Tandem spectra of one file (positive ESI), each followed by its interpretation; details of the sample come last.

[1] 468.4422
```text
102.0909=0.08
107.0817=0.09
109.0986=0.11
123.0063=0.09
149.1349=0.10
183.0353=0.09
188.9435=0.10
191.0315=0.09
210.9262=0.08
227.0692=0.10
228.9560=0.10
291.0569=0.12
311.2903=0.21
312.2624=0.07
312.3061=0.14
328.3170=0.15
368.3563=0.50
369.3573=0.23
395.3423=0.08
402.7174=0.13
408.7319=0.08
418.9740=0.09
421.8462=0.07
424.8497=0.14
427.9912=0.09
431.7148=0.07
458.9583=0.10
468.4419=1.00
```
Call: Ion formula probably C29H58NO3+. This scan alone may not settle the call. Elutes at 395 s.

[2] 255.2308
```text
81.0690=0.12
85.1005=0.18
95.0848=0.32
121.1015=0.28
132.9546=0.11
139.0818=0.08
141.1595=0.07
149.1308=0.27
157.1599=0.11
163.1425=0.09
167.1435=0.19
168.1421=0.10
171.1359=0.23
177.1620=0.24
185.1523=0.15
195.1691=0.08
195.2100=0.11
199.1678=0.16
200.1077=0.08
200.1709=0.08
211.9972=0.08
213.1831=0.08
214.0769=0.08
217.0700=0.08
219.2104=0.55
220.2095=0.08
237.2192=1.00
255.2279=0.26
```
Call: Composition C16H31O2+; not identified further. Elutes at 401 s.

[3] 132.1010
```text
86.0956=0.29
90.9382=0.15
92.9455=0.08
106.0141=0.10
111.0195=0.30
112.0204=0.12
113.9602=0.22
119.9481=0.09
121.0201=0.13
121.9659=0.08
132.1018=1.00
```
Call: Ion formula probably C6H14NO2+. This scan alone may not settle the call. Elutes at 404 s.

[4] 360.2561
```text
77.0261=0.08
78.0162=0.07
96.9995=0.06
109.1050=0.10
122.0270=1.00 = C3H8NO2S+
123.0275=0.10
157.0572=0.07
197.0353=0.05
236.9895=0.07
239.2270=0.05
239.2467=0.08
240.2249=0.06
241.2343=0.08
243.1380=0.07
269.9220=0.06
294.9061=0.10
299.1595=0.05
308.8725=0.06
313.1999=0.08
358.1829=0.06
360.2525=0.20 = C19H38NO3S+ (precursor)
```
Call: C19H38NO3S+; most likely C19H37NO3S as [M+H]+. No structure assigned. Estimated probability 0.71. Elutes at 404 s.
Chance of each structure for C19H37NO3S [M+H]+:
  39% N-palmitoyl-cysteine, CCCCCCCCCCCCCCCC(=O)NC(CS)C(=O)O
  61% other

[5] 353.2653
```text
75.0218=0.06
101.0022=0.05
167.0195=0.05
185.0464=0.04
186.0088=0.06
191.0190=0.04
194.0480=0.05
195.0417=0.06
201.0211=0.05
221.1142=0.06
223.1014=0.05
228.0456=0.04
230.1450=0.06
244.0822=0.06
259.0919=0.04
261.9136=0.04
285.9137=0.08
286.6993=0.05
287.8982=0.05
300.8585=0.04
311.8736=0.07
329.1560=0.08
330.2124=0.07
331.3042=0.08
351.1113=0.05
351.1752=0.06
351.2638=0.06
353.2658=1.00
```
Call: Ion formula probably C19H38NaO4+. This ion alone may not settle the call. Elutes at 404 s.

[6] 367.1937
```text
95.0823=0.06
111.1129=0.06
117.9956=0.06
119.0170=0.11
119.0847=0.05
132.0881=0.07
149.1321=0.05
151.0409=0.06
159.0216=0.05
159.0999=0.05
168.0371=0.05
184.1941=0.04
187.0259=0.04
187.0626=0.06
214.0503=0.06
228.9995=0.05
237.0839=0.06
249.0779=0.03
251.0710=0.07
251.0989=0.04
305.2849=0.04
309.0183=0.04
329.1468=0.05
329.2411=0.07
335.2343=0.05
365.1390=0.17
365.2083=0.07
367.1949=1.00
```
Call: By mass alone: 149.1321 C11H17+, 119.0847 C9H11+. Elutes at 410 s.

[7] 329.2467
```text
93.0700=0.03 = C7H9+
95.0851=0.04 = C7H11+
107.0844=0.03 = C8H11+
117.0682=0.04
121.1012=0.04 = C9H13+
123.1157=0.03 = C9H15+
131.0843=0.08 = C10H11+
133.1002=0.07 = C10H13+
135.0799=0.03 = C9H11O+
145.0994=0.04
147.1165=0.04 = C11H15+
159.1135=0.03
161.1306=0.03
163.1477=0.04 = C12H19+
173.1315=0.04 = C13H17+
175.1471=0.06 = C13H19+
179.1057=0.03 = C11H15O2+
187.1466=0.05 = C14H19+
201.1610=0.04
205.1185=0.03
207.1371=0.03 = C13H19O2+
215.1805=0.04
235.1739=0.03
247.1713=0.03
293.2267=0.03 = C22H29+ (2 H2O lost)
311.2380=0.11
312.2391=0.04
329.2468=1.00 = C22H33O2+ (precursor)
```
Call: Composition C22H33O2+; not identified further. Estimated probability 1.00. Elutes at 410 s.

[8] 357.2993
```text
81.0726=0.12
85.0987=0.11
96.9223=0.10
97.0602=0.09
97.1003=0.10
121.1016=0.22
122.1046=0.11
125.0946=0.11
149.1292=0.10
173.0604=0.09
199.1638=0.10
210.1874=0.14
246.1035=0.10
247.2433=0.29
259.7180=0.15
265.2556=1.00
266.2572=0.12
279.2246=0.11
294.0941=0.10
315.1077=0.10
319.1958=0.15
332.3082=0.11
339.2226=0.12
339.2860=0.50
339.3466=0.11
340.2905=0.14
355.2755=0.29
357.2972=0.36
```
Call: Composition C21H41O4+; not identified further. Much of the strong signal is not assigned to this ion. Elutes at 424 s.

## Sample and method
Organism: Mus musculus
Instrument: Bruker impact HD (Q-TOF)
Study design: Metabolomics of maternal and fetal tissues and biofluids in a mouse maternal immune stimulation (MIA) model at embryonic day 17.5. Dams were injected with saline or poly(I:C), and many organs were sampled to study the fetomaternal metabolome and the microbiome's role.
Preparation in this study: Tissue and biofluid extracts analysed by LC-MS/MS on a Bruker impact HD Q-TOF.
Time: embryonic day 17.5
Project: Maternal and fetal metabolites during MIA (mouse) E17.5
Tags: Microbiome, pregnancy, fetomaternal
